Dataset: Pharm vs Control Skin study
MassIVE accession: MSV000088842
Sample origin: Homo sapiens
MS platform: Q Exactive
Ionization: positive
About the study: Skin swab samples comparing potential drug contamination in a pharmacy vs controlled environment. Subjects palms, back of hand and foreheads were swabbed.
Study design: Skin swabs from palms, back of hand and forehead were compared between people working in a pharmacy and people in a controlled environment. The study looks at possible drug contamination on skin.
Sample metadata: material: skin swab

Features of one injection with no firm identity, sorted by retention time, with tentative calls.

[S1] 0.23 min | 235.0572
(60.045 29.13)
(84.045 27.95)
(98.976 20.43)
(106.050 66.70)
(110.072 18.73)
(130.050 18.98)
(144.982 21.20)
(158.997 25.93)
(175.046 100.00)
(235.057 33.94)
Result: Fragments with one fitting formula: 130.050 C5H8NO3+, 106.050 C3H8NO3+.

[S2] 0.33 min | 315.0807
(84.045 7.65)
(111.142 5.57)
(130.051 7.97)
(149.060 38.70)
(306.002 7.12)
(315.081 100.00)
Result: [M+Na]+ of C10H16N2O8; best candidate, uncertain: EDTA, O=C(O)CN(CCN(CC(=O)O)CC(=O)O)CC(=O)O. This ion alone may not settle the call.
Peak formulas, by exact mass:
m/z 84.045 C4H6NO+
m/z 130.051 C5H8NO3+ (loss of C5H8NNaO5)
m/z 149.060 C9H9O2+ (loss of CH7N2NaO6)
m/z 315.081 precursor

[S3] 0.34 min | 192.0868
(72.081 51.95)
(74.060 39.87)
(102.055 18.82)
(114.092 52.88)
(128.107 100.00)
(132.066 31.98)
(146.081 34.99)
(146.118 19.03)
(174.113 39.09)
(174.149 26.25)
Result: Ion C7H14NO5+, likely [M+H]+ of C7H13NO5; structure open. Likely class: Carboxylic acids and derivatives.
Ranked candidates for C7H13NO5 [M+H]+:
CC(NC(C(=O)O)C(C)O)C(=O)O, p=0.35
N-lactoylthreonine, CC(O)C(=O)NC(C(=O)O)C(C)O, p=0.11
CC(CO)NC(CC(=O)O)C(=O)O, p=0.07
not listed, p=0.47
Peak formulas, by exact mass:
m/z 72.081 C4H10N+ (loss of C3H4O5)
m/z 74.060 C3H8NO+ (loss of C4H6O4)
m/z 102.055 C4H8NO2+ (loss of C3H6O3)
m/z 114.092 C6H12NO+ (loss of CH2O4)
m/z 132.066 C5H10NO3+ (loss of C2H4O2)
m/z 146.081 C6H12NO3+ (loss of CH2O2)
